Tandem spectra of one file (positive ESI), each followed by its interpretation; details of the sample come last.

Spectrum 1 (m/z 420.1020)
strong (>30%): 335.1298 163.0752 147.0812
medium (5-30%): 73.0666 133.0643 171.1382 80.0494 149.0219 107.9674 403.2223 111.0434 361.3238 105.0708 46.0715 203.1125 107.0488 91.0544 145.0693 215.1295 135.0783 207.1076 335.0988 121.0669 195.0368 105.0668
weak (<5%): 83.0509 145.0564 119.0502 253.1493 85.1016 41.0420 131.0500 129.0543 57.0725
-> Tentative composition C19H16F6NO3+. Retention time: 731 s.

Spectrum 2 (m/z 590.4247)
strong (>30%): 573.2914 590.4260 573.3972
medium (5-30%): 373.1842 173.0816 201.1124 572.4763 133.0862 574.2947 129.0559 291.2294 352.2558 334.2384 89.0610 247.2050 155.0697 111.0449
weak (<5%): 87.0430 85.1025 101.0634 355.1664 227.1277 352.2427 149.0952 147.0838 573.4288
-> Precursor loses NH3 to 573.3972. By mass alone: 111.0449 C6H7O2+. Retention time: 731 s.

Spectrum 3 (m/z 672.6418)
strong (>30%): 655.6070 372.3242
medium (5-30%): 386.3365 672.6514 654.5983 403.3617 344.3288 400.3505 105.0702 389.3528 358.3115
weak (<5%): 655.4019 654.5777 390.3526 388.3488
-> Likely inorganic or metal-containing ion. A better scan would help confirm this. Retention time: 724 s.

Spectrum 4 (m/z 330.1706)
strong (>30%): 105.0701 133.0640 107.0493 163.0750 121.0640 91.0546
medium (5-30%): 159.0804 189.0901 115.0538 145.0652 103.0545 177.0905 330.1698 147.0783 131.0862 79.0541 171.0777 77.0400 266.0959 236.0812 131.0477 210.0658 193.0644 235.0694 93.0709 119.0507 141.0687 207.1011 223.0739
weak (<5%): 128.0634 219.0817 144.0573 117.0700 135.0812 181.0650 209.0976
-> Tentatively c1cc(OCC2CO2)ccc1Cc1ccc(OCC2CO2)cc1 or a related isomer (C19H20O4, [M+NH4]+). Likely class: Benzene and substituted derivatives. Retention time: 728 s.
Structure candidates for C19H20O4 [M+NH4]+, most likely first: c1cc(OCC2CO2)ccc1Cc1ccc(OCC2CO2)cc1 (0.30); c1ccc(OCC2CO2)c(Cc2ccccc2OCC2CO2)c1 (0.12); c1ccc(OCC2CO2)c(Cc2ccc(OCC3CO3)cc2)c1 (0.07); something else (0.51)
Peak assignments: 79.0541 C6H7+; 91.0546 C7H7+; 93.0709 C7H9+; 103.0545 C8H7+; 105.0701 C8H9+; 107.0493 C7H7O+; 115.0538 C9H7+; 117.0700 C9H9+; 121.0640 C8H9O+; 131.0862 C10H11+; 133.0640 C9H9O+; 135.0812 C9H11O+; 145.0652 C10H9O+; 159.0804 C11H11O+; 163.0750 C10H11O2+; 177.0905 C11H13O2+; 181.0650 C13H9O+; 189.0901 C12H13O2+; 207.1011 C12H15O3+; 219.0817 C16H11O+; 330.1698 C19H24NO4+ precursor

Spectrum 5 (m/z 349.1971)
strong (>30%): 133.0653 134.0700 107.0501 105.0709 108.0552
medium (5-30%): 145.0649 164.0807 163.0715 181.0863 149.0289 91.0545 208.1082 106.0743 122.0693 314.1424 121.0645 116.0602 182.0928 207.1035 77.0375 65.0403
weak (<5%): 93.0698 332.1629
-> By mass alone: 108.0552 C5H6N3+, 107.0501 C7H7O+, 105.0709 C8H9+, 91.0545 C7H7+. Commonly read as 91.0545 (benzyl or tropylium), though other structures fit. Retention time: 731 s.

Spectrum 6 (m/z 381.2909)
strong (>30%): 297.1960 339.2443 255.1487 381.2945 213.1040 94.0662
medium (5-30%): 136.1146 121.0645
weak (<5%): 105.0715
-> Precursor loses C3H6 to 339.2443. Ranked ion formulas (unconfirmed): C25H37N2O+ 0.68. If right, neutral C25H36N2O, [M+H]+. Under C25H37N2O+: main product ions: 339.2443 C22H31N2O+, 297.1960 C19H25N2O+, 255.1487 C16H19N2O+, 121.0645 C8H9O+, 94.0662 C6H8N+. Retention time: 728 s.

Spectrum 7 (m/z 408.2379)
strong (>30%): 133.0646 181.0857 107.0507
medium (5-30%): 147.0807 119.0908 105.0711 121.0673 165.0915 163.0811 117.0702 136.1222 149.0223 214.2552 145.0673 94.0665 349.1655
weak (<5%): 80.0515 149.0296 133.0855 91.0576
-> Tentative composition C22H34NO6+. This ion alone may not settle the call. Retention time: 728 s.
Peak assignments: 117.0702 C9H9+; 133.0646 C9H9O+; 147.0807 C10H11O+; 165.0915 C10H13O2+; 181.0857 C10H13O3+; 349.1655 C19H25O6+

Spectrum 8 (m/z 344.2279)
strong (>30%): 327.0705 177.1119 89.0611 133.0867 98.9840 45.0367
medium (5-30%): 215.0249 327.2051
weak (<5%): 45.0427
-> The ion is C14H34NO8+. Much of the strong signal is not assigned to this ion. Retention time: 731 s.

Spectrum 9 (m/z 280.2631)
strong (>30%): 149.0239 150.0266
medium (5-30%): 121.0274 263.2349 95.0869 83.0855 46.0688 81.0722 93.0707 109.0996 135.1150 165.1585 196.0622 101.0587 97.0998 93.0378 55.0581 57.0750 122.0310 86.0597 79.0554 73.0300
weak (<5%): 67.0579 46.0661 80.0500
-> By mass alone: 93.0707 C7H9+, 86.0597 C4H8NO+, 83.0855 C6H11+, 79.0554 C6H7+. Retention time: 726 s.

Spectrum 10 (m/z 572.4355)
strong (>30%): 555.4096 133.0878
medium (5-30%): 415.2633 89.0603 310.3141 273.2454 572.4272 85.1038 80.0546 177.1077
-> Tentative composition C28H62NO10+. Retention time: 727 s.
Peak assignments: 89.0603 C4H9O2+; 273.2454 C19H31N+•; 555.4096 C28H59O10+

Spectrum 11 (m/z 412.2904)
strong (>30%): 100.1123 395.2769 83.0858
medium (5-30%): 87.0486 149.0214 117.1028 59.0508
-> By mass alone: 117.1028 C5H13N2O+, 100.1123 C6H14N+, 83.0858 C6H11+. Retention time: 728 s.

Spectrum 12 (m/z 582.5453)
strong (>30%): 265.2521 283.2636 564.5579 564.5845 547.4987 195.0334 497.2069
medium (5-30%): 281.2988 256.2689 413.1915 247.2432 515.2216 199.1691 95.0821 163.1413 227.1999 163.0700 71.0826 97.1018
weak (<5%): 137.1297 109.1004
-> Tentative composition C36H72NO4+. Retention time: 733 s.

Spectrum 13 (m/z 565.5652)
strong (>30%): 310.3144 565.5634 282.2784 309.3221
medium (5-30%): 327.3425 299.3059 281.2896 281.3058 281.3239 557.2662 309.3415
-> The ion is C36H73N2O2+. A better scan would help confirm this. Retention time: 729 s.

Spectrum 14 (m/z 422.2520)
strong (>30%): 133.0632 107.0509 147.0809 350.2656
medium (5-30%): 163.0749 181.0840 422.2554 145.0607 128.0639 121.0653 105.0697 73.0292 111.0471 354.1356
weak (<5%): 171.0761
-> By mass alone: 145.0607 C5H9N2O3+, 121.0653 C8H9O+, 105.0697 C8H9+, 73.0292 C3H5O2+. Retention time: 729 s.

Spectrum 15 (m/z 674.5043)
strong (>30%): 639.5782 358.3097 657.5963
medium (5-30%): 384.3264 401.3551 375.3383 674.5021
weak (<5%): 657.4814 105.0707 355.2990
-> Tentative composition C33H72NO12+. The call may need more than this one scan. Much of the strong signal is not assigned to this ion. Retention time: 725 s.

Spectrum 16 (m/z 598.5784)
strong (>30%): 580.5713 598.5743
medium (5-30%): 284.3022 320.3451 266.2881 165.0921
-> The ion is C37H76NO4+. A better scan would help confirm this. Retention time: 724 s.

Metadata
Source given for the study: unidentified soil organisms
MS platform: TripleTOF 5600
Run details: method: positive mode, TripleTOF 5600; material: soil
Dataset: Nitrogen deposition soil samples
